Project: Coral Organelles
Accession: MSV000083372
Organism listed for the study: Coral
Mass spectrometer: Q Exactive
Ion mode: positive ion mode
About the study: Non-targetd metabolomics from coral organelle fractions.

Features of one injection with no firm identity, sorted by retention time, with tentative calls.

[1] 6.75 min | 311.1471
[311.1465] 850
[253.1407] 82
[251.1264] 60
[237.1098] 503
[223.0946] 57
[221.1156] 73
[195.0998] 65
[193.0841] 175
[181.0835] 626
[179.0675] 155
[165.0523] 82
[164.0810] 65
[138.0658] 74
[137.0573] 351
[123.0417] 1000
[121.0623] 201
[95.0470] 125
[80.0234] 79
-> Ion C14H24NaO6+, likely [M+Na]+ of C14H24O6; structure open.
Annotated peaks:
311.1465 precursor
253.1407 C12H22NaO4+
251.1264 C12H20NaO4+
223.0946 C10H16NaO4+
221.1156 C11H18NaO3+
165.0523 C7H10NaO3+
95.0470 C4H8NaO+

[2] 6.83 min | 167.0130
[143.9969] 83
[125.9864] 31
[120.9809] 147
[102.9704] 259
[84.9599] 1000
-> Reads as inorganic or metal-containing ion.

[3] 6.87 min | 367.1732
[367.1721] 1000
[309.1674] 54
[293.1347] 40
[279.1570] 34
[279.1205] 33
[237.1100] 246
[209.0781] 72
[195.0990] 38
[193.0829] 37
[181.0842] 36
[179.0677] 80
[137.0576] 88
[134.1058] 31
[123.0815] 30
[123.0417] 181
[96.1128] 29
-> Ion C17H28NaO7+, likely [M+Na]+ of C17H28O7; structure open.
Annotated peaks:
367.1721 precursor
309.1674 C15H26NaO5+
279.1570 C14H24NaO4+
279.1205 C13H20NaO5+
209.0781 C9H14NaO4+

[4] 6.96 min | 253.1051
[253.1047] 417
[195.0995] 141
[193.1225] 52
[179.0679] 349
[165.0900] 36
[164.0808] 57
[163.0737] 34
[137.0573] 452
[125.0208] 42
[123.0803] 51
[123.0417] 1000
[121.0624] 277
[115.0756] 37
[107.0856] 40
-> Ion C11H18NaO5+, likely [M+Na]+ of C11H18O5; structure open.
Annotated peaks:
253.1047 precursor
125.0208 C4H6NaO3+
107.0856 C8H11+

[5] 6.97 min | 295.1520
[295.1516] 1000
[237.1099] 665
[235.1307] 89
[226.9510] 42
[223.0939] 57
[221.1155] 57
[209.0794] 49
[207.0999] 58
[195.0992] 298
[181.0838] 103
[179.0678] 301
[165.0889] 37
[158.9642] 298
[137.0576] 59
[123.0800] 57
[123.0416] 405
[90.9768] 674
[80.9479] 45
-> Tentative composition C14H24NaO5+.
Annotated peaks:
295.1516 precursor
235.1307 C12H20NaO3+
223.0939 C10H16NaO4+
221.1155 C11H18NaO3+
209.0794 C9H14NaO4+
207.0999 C10H16NaO3+
165.0889 C8H14NaO2+

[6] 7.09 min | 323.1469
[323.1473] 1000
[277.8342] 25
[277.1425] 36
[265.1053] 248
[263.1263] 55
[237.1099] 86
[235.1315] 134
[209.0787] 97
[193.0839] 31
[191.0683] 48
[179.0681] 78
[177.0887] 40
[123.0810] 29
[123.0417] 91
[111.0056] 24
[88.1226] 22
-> Ion C15H24NaO6+, likely [M+Na]+ of C15H24O6; structure open.
Annotated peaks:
323.1473 precursor
265.1053 C12H18NaO5+
263.1263 C13H20NaO4+
235.1315 C12H20NaO3+
209.0787 C9H14NaO4+
191.0683 C9H12NaO3+
177.0887 C9H14NaO2+
111.0056 C3H4NaO3+

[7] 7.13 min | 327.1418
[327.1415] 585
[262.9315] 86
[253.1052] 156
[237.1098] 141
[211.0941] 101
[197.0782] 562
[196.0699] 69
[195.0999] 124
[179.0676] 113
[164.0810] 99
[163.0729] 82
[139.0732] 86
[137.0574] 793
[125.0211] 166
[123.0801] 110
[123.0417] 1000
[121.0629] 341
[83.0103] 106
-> Ion C14H24NaO7+, likely [M+Na]+ of C14H24O7; structure open.
Annotated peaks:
327.1415 precursor
253.1052 C11H18NaO5+
211.0941 C9H16NaO4+
197.0782 C8H14NaO4+
163.0729 C8H12NaO2+
139.0732 C6H12NaO2+
125.0211 C4H6NaO3+
83.0103 C2H4NaO2+

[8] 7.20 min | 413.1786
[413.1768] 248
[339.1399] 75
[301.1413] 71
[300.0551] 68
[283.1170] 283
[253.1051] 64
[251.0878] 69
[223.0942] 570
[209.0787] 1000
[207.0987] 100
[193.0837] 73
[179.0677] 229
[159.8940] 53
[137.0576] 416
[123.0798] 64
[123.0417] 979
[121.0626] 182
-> Ion C18H30NaO9+, likely [M+Na]+ of C18H30O9; structure open.
Annotated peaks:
413.1768 precursor
283.1170 C14H19O6+
253.1051 C11H18NaO5+
223.0942 C10H16NaO4+
209.0787 C9H14NaO4+
207.0987 C10H16NaO3+

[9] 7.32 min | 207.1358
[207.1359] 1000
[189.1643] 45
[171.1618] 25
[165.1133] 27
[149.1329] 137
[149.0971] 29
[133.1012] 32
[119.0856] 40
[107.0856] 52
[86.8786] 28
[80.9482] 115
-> Tentative composition C11H20NaO2+.

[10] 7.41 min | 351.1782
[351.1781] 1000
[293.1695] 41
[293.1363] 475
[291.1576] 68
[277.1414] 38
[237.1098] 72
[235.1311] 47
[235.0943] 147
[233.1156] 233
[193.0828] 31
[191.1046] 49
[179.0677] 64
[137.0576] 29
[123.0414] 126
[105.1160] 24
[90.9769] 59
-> Ion C17H28NaO6+, likely [M+Na]+ of C17H28O6; structure open.
Annotated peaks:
351.1781 precursor
293.1363 C14H22NaO5+
291.1576 C15H24NaO4+
277.1414 C14H22NaO4+
235.1311 C12H20NaO3+
235.0943 C11H16NaO4+
233.1156 C12H18NaO3+
191.1046 C10H16NaO2+

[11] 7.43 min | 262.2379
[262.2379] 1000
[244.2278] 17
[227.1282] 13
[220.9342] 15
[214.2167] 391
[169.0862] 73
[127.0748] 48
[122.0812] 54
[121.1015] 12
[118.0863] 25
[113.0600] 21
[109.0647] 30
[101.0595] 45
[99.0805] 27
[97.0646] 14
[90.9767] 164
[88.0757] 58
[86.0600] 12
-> Tentative composition C14H32NO3+.
Annotated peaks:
262.2379 precursor
244.2278 C14H30NO2+
214.2167 C13H28NO+
127.0748 C7H11O2+
122.0812 C4H12NO3+
118.0863 C5H12NO2+
113.0600 C6H9O2+
109.0647 C7H9O+
101.0595 C5H9O2+
99.0805 C6H11O+
88.0757 C4H10NO+
Structure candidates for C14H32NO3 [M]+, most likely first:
CCCCCCCCCC[N+](O)(CCO)CCO (in silico) 0.14
none of these 0.86

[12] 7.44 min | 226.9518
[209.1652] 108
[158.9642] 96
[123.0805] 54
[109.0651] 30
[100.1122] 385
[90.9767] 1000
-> Likely salt cluster ion: C3H3O6Na4+.

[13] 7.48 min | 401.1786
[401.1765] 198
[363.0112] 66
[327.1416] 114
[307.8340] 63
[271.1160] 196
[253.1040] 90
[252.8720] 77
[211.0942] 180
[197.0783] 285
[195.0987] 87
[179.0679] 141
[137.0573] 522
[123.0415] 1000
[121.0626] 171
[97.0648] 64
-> Tentative composition C17H30NaO9+. A better scan would help confirm this.
Annotated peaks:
401.1765 precursor
327.1416 C14H24NaO7+
271.1160 C11H20NaO6+
253.1040 C11H18NaO5+
211.0942 C9H16NaO4+
197.0783 C8H14NaO4+
97.0648 C6H9O+

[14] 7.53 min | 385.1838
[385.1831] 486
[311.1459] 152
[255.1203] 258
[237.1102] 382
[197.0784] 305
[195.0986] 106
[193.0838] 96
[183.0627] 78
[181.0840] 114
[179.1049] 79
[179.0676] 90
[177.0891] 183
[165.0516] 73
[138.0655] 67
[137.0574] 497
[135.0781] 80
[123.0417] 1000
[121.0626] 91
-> Tentative composition C17H30NaO8+.
Annotated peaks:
385.1831 precursor
311.1459 C14H24NaO6+
255.1203 C11H20NaO5+
197.0784 C8H14NaO4+
183.0627 C7H12NaO4+
179.1049 C9H16NaO2+
177.0891 C9H14NaO2+
165.0516 C7H10NaO3+
135.0781 C7H12NaO+

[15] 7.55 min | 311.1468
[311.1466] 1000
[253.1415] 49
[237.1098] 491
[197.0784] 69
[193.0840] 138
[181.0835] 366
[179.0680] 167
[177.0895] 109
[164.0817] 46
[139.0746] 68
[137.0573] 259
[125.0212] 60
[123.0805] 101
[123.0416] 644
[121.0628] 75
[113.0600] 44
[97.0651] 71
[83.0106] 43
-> Ion C14H24NaO6+, likely [M+Na]+ of C14H24O6; structure open.
Annotated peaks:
311.1466 precursor
253.1415 C12H22NaO4+
197.0784 C8H14NaO4+
177.0895 C9H14NaO2+
139.0746 C8H11O2+
125.0212 C4H6NaO3+
113.0600 C6H9O2+
97.0651 C6H9O+
83.0106 C2H4NaO2+

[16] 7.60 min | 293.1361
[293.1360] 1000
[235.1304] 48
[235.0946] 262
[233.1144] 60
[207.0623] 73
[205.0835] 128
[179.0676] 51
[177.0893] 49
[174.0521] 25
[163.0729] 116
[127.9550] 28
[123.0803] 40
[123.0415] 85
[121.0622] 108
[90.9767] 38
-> Ion C14H22NaO5+, likely [M+Na]+ of C14H22O5; structure open.
Annotated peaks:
293.1360 precursor
235.1304 C12H20NaO3+
235.0946 C11H16NaO4+
233.1144 C12H18NaO3+
207.0623 C9H12NaO4+
205.0835 C10H14NaO3+
177.0893 C9H14NaO2+
163.0729 C8H12NaO2+

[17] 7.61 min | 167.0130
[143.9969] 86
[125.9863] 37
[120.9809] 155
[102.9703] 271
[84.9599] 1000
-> Reads as inorganic or metal-containing ion.

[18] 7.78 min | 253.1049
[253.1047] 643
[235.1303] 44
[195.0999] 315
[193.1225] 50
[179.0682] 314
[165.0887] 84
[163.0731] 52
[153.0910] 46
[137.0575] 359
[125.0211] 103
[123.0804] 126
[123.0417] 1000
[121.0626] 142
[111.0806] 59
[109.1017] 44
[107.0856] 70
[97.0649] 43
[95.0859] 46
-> Ion C11H18NaO5+, likely [M+Na]+ of C11H18O5; structure open.
Annotated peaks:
253.1047 precursor
165.0887 C8H14NaO2+
163.0731 C8H12NaO2+
153.0910 C9H13O2+
125.0211 C4H6NaO3+
111.0806 C7H11O+
109.1017 C8H13+
107.0856 C8H11+
97.0649 C6H9O+
95.0859 C7H11+

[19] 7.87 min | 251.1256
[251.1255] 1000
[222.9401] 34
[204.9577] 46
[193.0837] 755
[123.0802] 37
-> Ion C12H20NaO4+, likely [M+Na]+ of C12H20O4; structure open.

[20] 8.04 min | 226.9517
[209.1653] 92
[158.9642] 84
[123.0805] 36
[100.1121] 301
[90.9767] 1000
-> Likely salt cluster ion: C3H3O6Na4+.

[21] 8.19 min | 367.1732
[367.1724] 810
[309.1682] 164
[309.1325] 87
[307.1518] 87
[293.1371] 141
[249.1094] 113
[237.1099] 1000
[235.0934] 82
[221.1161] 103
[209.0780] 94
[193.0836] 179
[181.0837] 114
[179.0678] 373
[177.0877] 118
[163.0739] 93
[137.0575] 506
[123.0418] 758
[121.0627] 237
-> Ion C17H28NaO7+, likely [M+Na]+ of C17H28O7; structure open.
Annotated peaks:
367.1724 precursor
309.1682 C15H26NaO5+
307.1518 C15H24NaO5+
293.1371 C14H22NaO5+
249.1094 C12H18NaO4+
235.0934 C11H16NaO4+
209.0780 C9H14NaO4+
163.0739 C8H12NaO2+

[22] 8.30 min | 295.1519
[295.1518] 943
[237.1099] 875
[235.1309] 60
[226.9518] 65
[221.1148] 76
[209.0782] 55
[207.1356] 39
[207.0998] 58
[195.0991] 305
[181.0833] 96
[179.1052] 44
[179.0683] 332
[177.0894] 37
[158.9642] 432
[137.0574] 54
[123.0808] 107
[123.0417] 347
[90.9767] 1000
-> Tentative composition C14H24NaO5+.
Annotated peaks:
295.1518 precursor
235.1309 C12H20NaO3+
221.1148 C11H18NaO3+
209.0782 C9H14NaO4+
207.0998 C10H16NaO3+
179.1052 C9H16NaO2+

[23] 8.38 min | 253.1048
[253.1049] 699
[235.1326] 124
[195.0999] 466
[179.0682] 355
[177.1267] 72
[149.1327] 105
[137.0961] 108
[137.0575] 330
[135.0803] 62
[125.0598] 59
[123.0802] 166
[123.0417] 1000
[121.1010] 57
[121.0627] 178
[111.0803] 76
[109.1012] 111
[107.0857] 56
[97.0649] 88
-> Ion C11H18NaO5+, likely [M+Na]+ of C11H18O5; structure open.
Annotated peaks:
253.1049 precursor
137.0961 C9H13O+
135.0803 C9H11O+
125.0598 C7H9O2+
121.1010 C9H13+
111.0803 C7H11O+
109.1012 C8H13+
107.0857 C8H11+
97.0649 C6H9O+

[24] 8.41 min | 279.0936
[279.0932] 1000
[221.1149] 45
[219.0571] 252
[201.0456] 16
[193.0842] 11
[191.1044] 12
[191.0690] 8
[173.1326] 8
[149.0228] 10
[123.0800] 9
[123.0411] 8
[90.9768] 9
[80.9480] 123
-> Composition C18H16OP+; not identified further.

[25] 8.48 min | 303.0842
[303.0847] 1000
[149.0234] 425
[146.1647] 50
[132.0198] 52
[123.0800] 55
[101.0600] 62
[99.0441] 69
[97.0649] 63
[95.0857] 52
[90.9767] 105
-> Tentative composition C14H16NaO6+.
Annotated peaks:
303.0847 precursor
149.0234 C8H5O3+
101.0600 C5H9O2+
99.0441 C5H7O2+
97.0649 C6H9O+
95.0857 C7H11+
Structure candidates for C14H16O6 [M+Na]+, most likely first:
Ethyl phthalyl ethyl glycolate, CCOC(=O)COC(=O)c1ccccc1C(=O)OCC 0.14
[1,3-benzodioxol-5-yl(propanoyloxy)methyl] propanoate, CCC(=O)OC(OC(=O)CC)c1ccc2c(c1)OCO2 0.05
none of these 0.81
